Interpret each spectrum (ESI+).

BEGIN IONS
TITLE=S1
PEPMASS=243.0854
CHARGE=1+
79.0544 7 C6H7+
81.0337 9 C5H5O+
91.0543 8 C7H7+
95.0492 16 C6H7O+
107.0492 14 C7H7O+
121.0285 59 C7H5O2+
123.0441 13 C7H7O2+
137.0592 16 C8H9O2+
140.0467 27
149.0598 100 C9H9O2+ (loss of C2H6O4)
151.0746 7 C9H11O2+ (loss of C2H4O4)
155.0705 49 C8H11O3+ (loss of C3H4O3)
165.0548 38 C9H9O3+ (loss of C2H6O3)
167.0704 10 C9H11O3+ (loss of C2H4O3)
170.0571 17
179.0700 11 C10H11O3+ (loss of CH2O2 + H2O)
181.0496 39 C9H9O4+ (loss of C2H6O2)
185.0489 14
193.0499 20 C10H9O4+ (loss of CH6O2)
197.0810 10 C10H13O4+ (loss of CH2O2)
203.0593 15
207.0657 22 C11H11O4+ (loss of 2 H2O)
215.0591 38
225.0761 18 C11H13O5+ (loss of H2O)
226.1438 12
227.0916 8
233.0701 17
243.0849 17 precursor
END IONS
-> Ion C11H15O6+, likely [M+H]+ of C11H14O6; structure open. A better scan would help confirm this. Confidence 0.85. Retention 69 s.

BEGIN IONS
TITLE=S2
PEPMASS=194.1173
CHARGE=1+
56.9654 4
58.0657 18 C3H8N+
79.0545 4 C6H7+
81.0336 6 C5H5O+
89.0598 4
93.0700 4 C7H9+
105.0700 5 C8H9+ (loss of C3H7NO2)
107.0493 7 C7H7O+ (loss of C4H9NO)
107.0856 4 C8H11+ (loss of C3H5NO2)
109.0284 5 C6H5O2+ (loss of C5H11N)
111.0441 10 C6H7O2+ (loss of C5H9N)
121.0649 3 C8H9O+ (loss of C3H7NO)
121.1012 3
131.0856 6 C10H11+ (loss of CH5NO2)
133.0645 5 C9H9O+ (loss of C2H7NO)
135.0441 54 C8H7O2+ (loss of C3H9N)
135.0804 4 C9H11O+ (loss of C2H5NO)
136.0478 5
137.0596 3 C8H9O2+ (loss of C3H7N)
138.0255 3
149.0599 10 C9H9O2+ (loss of C2H7N)
149.0963 8 C10H13O+ (loss of CH3NO)
153.0909 4 C9H13O2+ (loss of C2H3N)
161.0603 4
167.0705 6
177.0549 13
177.0910 7 C11H13O2+ (loss of NH3)
194.1176 100 precursor
END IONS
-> Ion C11H16NO2+, likely [M+H]+ of C11H15NO2; structure open. Confidence 0.84. Retention 83 s.

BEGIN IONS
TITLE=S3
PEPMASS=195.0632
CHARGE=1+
58.0656 33
79.0545 6 C6H7+
81.0337 18 C5H5O+
89.0599 9 C4H9O2+
91.0542 8 C7H7+
93.0699 26 C7H9+
105.0699 10
107.0493 14 C7H7O+ (loss of CH5NaO3)
109.0284 14 C6H5O2+ (loss of C2H7NaO2)
109.0648 6 C7H9O+ (loss of CH3NaO3)
111.0440 7 C6H7O2+ (loss of C2H5NaO2)
121.0650 8 C8H9O+ (loss of H3NaO3)
131.0855 5
135.0440 100 C8H7O2+ (loss of H5NaO2)
136.0473 12
137.0592 11 C8H9O2+ (loss of H3NaO2)
138.0548 6
149.0598 15
149.0963 7
149.9617 7
167.0706 8
172.9520 6
176.0706 6
177.0547 15
177.0909 7
178.0862 8
178.1228 6
195.0633 78 precursor
END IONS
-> Tentative composition C8H12NaO4+. Another ion of the same compound would help confirm this. Confidence 0.86. Retention 76 s.

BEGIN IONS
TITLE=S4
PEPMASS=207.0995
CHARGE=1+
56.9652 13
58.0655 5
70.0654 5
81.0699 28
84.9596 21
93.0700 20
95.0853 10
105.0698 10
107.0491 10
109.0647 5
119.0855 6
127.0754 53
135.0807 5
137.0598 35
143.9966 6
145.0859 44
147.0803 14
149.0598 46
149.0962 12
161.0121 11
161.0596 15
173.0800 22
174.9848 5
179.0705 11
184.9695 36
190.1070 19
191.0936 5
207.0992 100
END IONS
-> By mass alone: 95.0853 C7H11+, 93.0700 C7H9+, 81.0699 C6H9+, 70.0654 C4H8N+, 58.0655 C3H8N+. No confident formula. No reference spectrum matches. Retention 79 s.

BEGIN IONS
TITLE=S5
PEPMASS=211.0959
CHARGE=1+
56.9652 6
69.0702 8 C5H9+
81.0336 7 C5H5O+
91.0544 6 C7H7+
93.0700 6 C7H9+
95.0492 7 C6H7O+
96.0444 70
105.0701 6 C8H9+
109.0283 7 C6H5O2+
119.0855 6 C9H11+ (loss of C2H4O4)
121.0647 7 C8H9O+ (loss of C3H6O3)
123.0440 7 C7H7O2+ (loss of C4H8O2)
137.0597 100 C8H9O2+ (loss of C3H6O2)
138.0634 11
140.0478 4
147.0440 10 C9H7O2+ (loss of C2H8O2)
147.0806 14 C10H11O+ (loss of CH2O2 + H2O)
149.0595 7 C9H9O2+ (loss of C2H6O2)
151.0394 12 C8H7O3+ (loss of C3H8O)
151.0754 16 C9H11O2+ (loss of C2H4O2)
165.0551 14 C9H9O3+ (loss of C2H6O)
165.0911 15 C10H13O2+ (loss of CH2O2)
167.0702 10 C9H11O3+ (loss of C2H4O)
175.0754 7 C11H11O2+ (loss of 2 H2O)
185.0484 7
193.0854 13 C11H13O3+ (loss of H2O)
203.0589 5
211.0954 44 precursor
END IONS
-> Ion formula C11H15O4+; adduct and structure open. A better scan would help confirm this. Confidence 0.95. Retention 79 s.

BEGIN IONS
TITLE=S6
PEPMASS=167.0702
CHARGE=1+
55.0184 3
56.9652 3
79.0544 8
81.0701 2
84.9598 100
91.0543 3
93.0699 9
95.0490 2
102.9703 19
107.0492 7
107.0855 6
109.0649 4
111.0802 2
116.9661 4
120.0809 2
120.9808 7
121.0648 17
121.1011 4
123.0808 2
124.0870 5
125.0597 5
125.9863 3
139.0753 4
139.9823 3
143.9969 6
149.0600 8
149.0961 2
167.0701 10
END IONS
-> Ion formula C9H11O3+; adduct and structure open. Much of the strong signal is not assigned to this ion. Retention 73 s.

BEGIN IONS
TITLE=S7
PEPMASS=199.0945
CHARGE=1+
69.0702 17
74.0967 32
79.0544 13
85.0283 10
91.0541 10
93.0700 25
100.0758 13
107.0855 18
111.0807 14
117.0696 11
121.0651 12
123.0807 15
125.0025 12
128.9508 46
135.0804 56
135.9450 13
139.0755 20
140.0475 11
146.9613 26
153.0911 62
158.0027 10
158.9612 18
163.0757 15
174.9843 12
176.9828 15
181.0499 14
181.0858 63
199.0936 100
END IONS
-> By mass alone: 91.0541 C7H7+, 85.0283 C4H5O2+, 69.0702 C5H9+. Often a marker: 91.0541 (benzyl or tropylium); isomers are possible. No confident formula. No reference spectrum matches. Retention 71 s.

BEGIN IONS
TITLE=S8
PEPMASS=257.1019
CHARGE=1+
79.0545 13 C6H7+
84.9598 34
97.0283 10 C5H5O2+
97.0648 27 C6H9O+
107.0492 12 C7H7O+
109.0285 21 C6H5O2+
119.0857 9 C9H11+
125.0597 40 C7H9O2+
127.0386 11 C6H7O3+
131.0489 31 C9H7O+
133.0647 12 C9H9O+
137.0594 11 C8H9O2+
140.0683 100
147.0804 64 C10H11O+
151.0757 12 C9H11O2+
153.0184 40 C7H5O4+
175.0752 42 C11H11O2+ (loss of CH6O4)
179.0705 13 C10H11O3+ (loss of C2H6O3)
193.0859 56 C11H13O3+ (loss of CH2O2 + H2O)
197.0808 9 C10H13O4+ (loss of C2H4O2)
203.0702 35 C12H11O3+ (loss of 3 H2O)
204.9340 12
221.0811 51 C12H13O4+ (loss of 2 H2O)
232.9283 43
233.0686 10
239.0546 9
239.0907 13 C12H15O5+ (loss of H2O)
257.1010 38 precursor
END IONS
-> Tentative composition C12H17O6+. Confidence 0.86. Retention 74 s.
Structure candidates for C12H16O6 [M+H]+, most likely first: 6% CC1(C)CC(=O)C(C(CC(=O)O)C(=O)O)=C(O)C1; 4% 3-[4-(2-carboxyethyl)-2,5-dioxocyclohexyl]propanoic acid, O=C(O)CCC1CC(=O)C(CCC(=O)O)CC1=O; 90% other

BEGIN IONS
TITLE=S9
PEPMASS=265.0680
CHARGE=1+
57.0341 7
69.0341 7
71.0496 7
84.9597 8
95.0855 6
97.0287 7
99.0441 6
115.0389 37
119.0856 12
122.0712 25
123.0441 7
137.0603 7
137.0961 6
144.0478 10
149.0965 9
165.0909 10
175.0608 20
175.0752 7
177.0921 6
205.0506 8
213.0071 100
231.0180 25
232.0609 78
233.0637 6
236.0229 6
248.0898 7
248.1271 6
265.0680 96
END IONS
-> By mass alone: 115.0389 C5H7O3+, 95.0855 C7H11+, 57.0341 C3H5O+. No confident formula. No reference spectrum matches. Retention 81 s.

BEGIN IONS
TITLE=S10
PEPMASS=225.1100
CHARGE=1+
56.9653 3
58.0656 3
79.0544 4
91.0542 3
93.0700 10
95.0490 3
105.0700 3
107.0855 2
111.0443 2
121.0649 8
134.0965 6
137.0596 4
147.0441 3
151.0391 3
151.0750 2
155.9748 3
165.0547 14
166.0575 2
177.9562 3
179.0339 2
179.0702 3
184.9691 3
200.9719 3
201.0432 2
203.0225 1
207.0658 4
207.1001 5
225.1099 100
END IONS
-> Tentative composition C10H18NaO4+. A better scan would help confirm this. Retention 81 s.

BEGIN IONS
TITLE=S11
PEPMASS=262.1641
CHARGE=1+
57.0704 15 C4H9+
79.0543 5 C6H7+
81.0701 7 C6H9+
85.0285 11 C4H5O2+
91.0541 10 C7H7+
93.0700 15 C7H9+
101.0597 5 C5H9O2+
107.0855 13 C8H11+
111.0439 18 C6H7O2+
117.0697 14 C9H9+
119.0857 21 C9H11+
129.0550 5 C6H9O3+
135.0808 28 C9H11O+
139.0751 5 C8H11O2+
145.0650 12 C10H9O+
151.0754 6 C9H11O2+
153.0912 5 C9H13O2+
163.0756 36 C10H11O2+ (loss of C2H13NO3)
181.0860 87 C10H13O3+ (loss of C2H11NO2)
191.0704 10
197.0477 7
199.0964 52 C10H15O4+ (loss of C2H9NO)
209.0812 19
215.0591 50
227.0918 100
233.0696 57
234.0729 5
245.1022 32
END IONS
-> Tentative composition C12H24NO5+. The call may need more than this one scan. Confidence 0.70. Retention 71 s.

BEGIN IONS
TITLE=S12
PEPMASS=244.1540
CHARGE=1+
81.0339 23 C5H5O+
85.0286 26 C4H5O2+
91.0543 27 C7H7+
93.0700 23 C7H9+
99.0442 21 C5H7O2+
107.0494 33 C7H7O+
109.0649 13 C7H9O+
113.0601 21 C6H9O2+
119.0857 25 C9H11+
121.0285 35 C7H5O2+
123.0441 20 C7H7O2+
135.0800 39 C9H11O+
137.0601 26
140.0471 45
141.0540 22 C7H9O3+
149.0599 38 C9H9O2+ (loss of C3H13NO2)
151.0755 21 C9H11O2+ (loss of C3H11NO2)
155.0703 100 C8H11O3+ (loss of C4H11NO)
163.0753 44 C10H11O2+ (loss of C2H11NO2)
165.0549 22
179.0710 27
181.0501 55
181.0855 53 C10H13O3+ (loss of C2H9NO)
193.0495 24
207.0656 28
209.0805 25
225.0760 26
227.0911 49
END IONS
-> Ion C12H22NO4+, likely [M+NH4]+ of C12H18O4; structure open. Confidence 0.87. Retention 80 s.

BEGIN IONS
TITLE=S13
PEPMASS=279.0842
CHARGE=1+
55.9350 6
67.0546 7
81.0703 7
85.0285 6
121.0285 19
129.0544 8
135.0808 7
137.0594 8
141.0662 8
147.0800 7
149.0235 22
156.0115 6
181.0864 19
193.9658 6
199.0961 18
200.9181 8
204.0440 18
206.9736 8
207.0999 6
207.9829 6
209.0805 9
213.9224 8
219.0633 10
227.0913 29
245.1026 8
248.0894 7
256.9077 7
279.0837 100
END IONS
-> Losses from the precursor: C2H4O2 to 219.0633. By mass alone: 85.0285 C4H5O2+, 81.0703 C6H9+, 67.0546 C5H7+. No confident formula. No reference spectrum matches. Retention 76 s.

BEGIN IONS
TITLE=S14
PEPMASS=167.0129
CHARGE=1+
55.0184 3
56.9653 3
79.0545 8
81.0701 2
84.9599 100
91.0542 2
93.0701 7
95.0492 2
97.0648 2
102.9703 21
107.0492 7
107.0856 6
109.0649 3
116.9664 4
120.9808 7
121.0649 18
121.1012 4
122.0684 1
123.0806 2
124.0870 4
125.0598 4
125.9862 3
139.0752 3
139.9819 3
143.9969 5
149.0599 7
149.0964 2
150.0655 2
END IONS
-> Likely calcium adduct ion: CaC5H7N2O2+. Confidence 0.76. Retention 72 s.

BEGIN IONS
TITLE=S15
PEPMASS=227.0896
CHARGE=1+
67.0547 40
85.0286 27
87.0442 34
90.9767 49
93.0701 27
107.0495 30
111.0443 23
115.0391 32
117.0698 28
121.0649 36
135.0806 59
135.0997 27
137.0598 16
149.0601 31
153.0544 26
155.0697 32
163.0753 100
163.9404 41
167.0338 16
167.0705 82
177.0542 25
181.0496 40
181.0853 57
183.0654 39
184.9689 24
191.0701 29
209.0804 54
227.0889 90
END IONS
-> Losses from the precursor: H2O to 209.0804, 2 H2O to 191.0701, CH2O2 to 181.0853, CH2O2 + H2O to 163.0753. Candidate ion formulas, none certain: C11H15O5+, score 0.87. The first would be C11H14O5 as [M+H]+. If C11H15O5+: fragment formulas: 209.0804 C11H13O4+, 191.0701 C11H11O3+, 183.0654 C9H11O4+, 181.0853 C10H13O3+, 181.0496 C9H9O4+, 177.0542 C10H9O3+, 167.0705 C9H11O3+, 167.0338 C8H7O4+, 163.0753 C10H11O2+, 155.0697 C8H11O3+, 153.0544 C8H9O3+, 149.0601 C9H9O2+, 137.0598 C8H9O2+, 135.0806 C9H11O+, 121.0649 C8H9O+, 117.0698 C9H9+, 115.0391 C5H7O3+, 111.0443 C6H7O2+, 107.0495 C7H7O+, 93.0701 C7H9+, 87.0442 C4H7O2+, 85.0286 C4H5O2+, 67.0547 C5H7+. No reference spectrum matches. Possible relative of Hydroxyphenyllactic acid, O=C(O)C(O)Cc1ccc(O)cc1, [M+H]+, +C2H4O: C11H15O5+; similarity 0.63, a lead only. Retention 74 s.

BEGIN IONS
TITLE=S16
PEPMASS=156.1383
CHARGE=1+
55.0184 42 C3H3O+
55.0548 28 C4H7+
56.9653 15
57.0340 71 C3H5O+ (loss of C6H13N)
67.0546 37 C5H7+ (loss of C4H11NO)
69.0703 35 C5H9+ (loss of C4H9NO)
72.9374 28
79.0545 27 C6H7+ (loss of C3H11NO)
81.0701 78 C6H9+ (loss of C3H9NO)
83.0493 29 C5H7O+ (loss of C4H11N)
91.0543 15
93.0700 89 C7H9+ (loss of C2H9NO)
95.0492 37
95.0855 45 C7H11+ (loss of C2H7NO)
97.0285 20
97.0649 100 C6H9O+ (loss of C3H9N)
109.0648 69
111.0441 71
111.0805 66 C7H11O+ (loss of C2H7N)
112.1121 42 C7H14N+ (loss of C2H4O)
113.9638 59
127.0753 23
128.1434 97 C8H18N+ (loss of CO)
131.9741 30
137.0598 49
139.0755 55
142.0261 17
156.1384 51 precursor
END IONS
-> Ion C9H18NO+, likely [M+H]+ of C9H17NO; structure open. Confidence 0.82. Retention 75 s.

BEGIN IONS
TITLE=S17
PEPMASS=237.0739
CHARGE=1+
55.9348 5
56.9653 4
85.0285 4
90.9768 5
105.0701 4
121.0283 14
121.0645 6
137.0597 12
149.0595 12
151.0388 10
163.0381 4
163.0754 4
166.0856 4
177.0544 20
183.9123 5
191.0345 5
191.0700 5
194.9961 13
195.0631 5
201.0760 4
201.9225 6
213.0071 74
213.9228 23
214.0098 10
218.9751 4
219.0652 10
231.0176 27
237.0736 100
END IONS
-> Ion formula C12H13O5+; adduct and structure open. A better scan would help confirm this. Retention 80 s.

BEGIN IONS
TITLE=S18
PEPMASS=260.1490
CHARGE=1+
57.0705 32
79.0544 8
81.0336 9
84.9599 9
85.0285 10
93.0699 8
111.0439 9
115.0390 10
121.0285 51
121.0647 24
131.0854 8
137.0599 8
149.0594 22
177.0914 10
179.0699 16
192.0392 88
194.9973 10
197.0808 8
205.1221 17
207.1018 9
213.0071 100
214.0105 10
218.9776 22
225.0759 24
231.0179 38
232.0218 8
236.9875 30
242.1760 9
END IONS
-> Tentative composition C12H22NO5+. Much of the strong signal is not assigned to this ion. Retention 78 s.

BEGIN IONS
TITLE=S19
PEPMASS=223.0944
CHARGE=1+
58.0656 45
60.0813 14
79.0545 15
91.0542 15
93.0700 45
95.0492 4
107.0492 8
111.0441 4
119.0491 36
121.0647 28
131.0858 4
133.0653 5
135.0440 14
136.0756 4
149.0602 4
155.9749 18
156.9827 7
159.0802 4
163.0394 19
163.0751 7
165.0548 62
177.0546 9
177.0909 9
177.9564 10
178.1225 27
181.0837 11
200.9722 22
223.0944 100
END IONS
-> Ion C10H16NaO4+, likely [M+Na]+ of C10H16O4; structure open. Retention 70 s.

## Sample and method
Sample origin: Mus musculus
MS platform: Q Exactive
Study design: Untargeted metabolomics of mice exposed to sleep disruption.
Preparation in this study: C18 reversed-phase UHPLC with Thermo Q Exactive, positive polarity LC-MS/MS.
Strain: C57BL/6N
Treatment: sleep disruption (group not specified)
Method: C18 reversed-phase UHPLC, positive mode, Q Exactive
Project: ONR MouseStudy
Repository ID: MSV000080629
